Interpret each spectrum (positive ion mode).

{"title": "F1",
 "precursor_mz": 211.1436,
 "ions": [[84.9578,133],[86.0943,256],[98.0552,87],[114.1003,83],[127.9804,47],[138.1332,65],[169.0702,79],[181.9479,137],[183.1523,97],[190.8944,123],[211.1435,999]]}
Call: Likely formula C11H18N2O2 ([M+H]+, ion C11H19N2O2+). It comes off at 111 s.

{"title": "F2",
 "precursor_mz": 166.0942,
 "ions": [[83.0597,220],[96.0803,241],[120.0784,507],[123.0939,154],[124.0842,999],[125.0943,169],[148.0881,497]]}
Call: Neutral losses: C2H2O to 124.0842. Small ions: 96.0803 C6H10N+, 83.0597 C4H7N2+. It comes off at 576 s.

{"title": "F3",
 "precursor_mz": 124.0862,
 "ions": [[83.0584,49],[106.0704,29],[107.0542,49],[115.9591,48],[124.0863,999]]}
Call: Best ion formula, uncertain: C6H10N3+. This scan alone may not settle the call. It comes off at 477 s.

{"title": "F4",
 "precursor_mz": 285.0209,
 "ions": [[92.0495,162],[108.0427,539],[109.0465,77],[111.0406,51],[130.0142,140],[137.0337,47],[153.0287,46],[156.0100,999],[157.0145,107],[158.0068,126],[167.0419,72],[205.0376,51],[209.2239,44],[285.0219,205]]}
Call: Likely Sulfachloropyridazine, Nc1ccc(S(=O)(=O)Nc2ccc(Cl)nn2)cc1 (C10H9ClN4O2S, [M+H]+). It comes off at 153 s.
Chance of each structure for C10H9ClN4O2S [M+H]+: Sulfachloropyridazine, Nc1ccc(S(=O)(=O)Nc2ccc(Cl)nn2)cc1 0.87; Sulfaclozine, Nc1ccc(S(=O)(=O)Nc2cncc(Cl)n2)cc1 0.04; not listed 0.09

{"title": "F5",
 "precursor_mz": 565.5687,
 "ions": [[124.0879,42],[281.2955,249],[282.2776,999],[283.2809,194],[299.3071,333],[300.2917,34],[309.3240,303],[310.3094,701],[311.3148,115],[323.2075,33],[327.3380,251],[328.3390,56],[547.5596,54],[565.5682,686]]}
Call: Likely N-[2-(hexadecanoylamino)ethyl]octadecanamide, CCCCCCCCCCCCCCCCCC(=O)NCCNC(=O)CCCCCCCCCCCCCCC or a close isomer (C36H72N2O2, [M+H]+). It comes off at 570 s.
Chance of each structure for C36H72N2O2 [M+H]+: N-[2-(hexadecanoylamino)ethyl]octadecanamide, CCCCCCCCCCCCCCCCCC(=O)NCCNC(=O)CCCCCCCCCCCCCCC 0.72; not listed 0.28

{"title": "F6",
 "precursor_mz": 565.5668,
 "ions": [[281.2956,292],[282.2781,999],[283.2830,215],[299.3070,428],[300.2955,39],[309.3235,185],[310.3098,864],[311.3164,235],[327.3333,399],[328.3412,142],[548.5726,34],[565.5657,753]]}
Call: Likely N-[2-(hexadecanoylamino)ethyl]octadecanamide, CCCCCCCCCCCCCCCCCC(=O)NCCNC(=O)CCCCCCCCCCCCCCC or a close isomer (C36H72N2O2, [M+H]+). It comes off at 571 s.
Chance of each structure for C36H72N2O2 [M+H]+: N-[2-(hexadecanoylamino)ethyl]octadecanamide, CCCCCCCCCCCCCCCCCC(=O)NCCNC(=O)CCCCCCCCCCCCCCC 0.72; not listed 0.28

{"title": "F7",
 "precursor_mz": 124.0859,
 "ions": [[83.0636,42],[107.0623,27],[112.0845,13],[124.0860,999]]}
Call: Ion formula C6H10N3+; adduct and structure open. This scan alone may not settle the call. It comes off at 532 s.

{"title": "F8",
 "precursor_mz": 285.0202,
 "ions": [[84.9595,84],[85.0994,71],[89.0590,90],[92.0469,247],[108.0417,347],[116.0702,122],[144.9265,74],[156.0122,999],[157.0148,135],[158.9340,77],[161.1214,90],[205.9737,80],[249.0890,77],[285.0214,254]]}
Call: Ion formula C10H10ClN4O2S+; adduct and structure open. This scan alone may not settle the call. It comes off at 154 s.

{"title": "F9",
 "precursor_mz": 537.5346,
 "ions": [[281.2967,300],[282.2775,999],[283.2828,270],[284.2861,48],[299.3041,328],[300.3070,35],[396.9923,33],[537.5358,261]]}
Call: Tentatively N-[2-(hexadecanoylamino)ethyl]hexadecanamide, CCCCCCCCCCCCCCCC(=O)NCCNC(=O)CCCCCCCCCCCCCCC or a related isomer (C34H68N2O2, [M+H]+). This scan alone may not settle the call. It comes off at 446 s.
Chance of each structure for C34H68N2O2 [M+H]+: N-[2-(hexadecanoylamino)ethyl]hexadecanamide, CCCCCCCCCCCCCCCC(=O)NCCNC(=O)CCCCCCCCCCCCCCC 0.63; not listed 0.37

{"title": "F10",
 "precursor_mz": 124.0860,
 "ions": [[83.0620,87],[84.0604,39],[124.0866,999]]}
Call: Ion formula C6H10N3+; adduct and structure open. This scan alone may not settle the call. It comes off at 483 s.

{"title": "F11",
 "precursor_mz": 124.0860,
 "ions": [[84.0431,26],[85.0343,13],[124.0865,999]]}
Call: Ion formula C6H10N3+; adduct and structure open. This scan alone may not settle the call. It comes off at 482 s.

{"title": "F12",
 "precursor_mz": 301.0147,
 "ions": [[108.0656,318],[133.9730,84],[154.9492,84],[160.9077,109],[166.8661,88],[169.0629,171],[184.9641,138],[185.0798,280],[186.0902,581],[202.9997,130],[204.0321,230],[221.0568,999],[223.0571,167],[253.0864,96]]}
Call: Neutral losses: SO3 to 221.0568. It comes off at 41 s.

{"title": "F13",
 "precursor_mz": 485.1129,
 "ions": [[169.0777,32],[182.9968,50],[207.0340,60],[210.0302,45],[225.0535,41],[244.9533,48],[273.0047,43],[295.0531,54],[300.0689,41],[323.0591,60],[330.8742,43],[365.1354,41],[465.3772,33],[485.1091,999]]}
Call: Best ion formula, uncertain: C23H21F3N2NaO3S+. This ion alone may not settle the call. It comes off at 356 s.

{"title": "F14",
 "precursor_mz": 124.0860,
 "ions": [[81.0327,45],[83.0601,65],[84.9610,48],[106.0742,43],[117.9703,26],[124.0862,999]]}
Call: Best ion formula, uncertain: C6H10N3+. This scan alone may not settle the call. It comes off at 476 s.

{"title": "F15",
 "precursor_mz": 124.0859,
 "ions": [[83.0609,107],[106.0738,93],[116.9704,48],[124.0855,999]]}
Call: Ion formula C6H10N3+; adduct and structure open. This scan alone may not settle the call. It comes off at 473 s.

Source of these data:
Mass spectrometer: maXis
Study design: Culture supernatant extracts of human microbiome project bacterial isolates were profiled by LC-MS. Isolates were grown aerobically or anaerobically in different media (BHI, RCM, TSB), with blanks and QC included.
Run type: blank
Method: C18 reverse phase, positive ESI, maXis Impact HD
Title: HMP cultures full set
Keywords: bacteria, cultures, gut
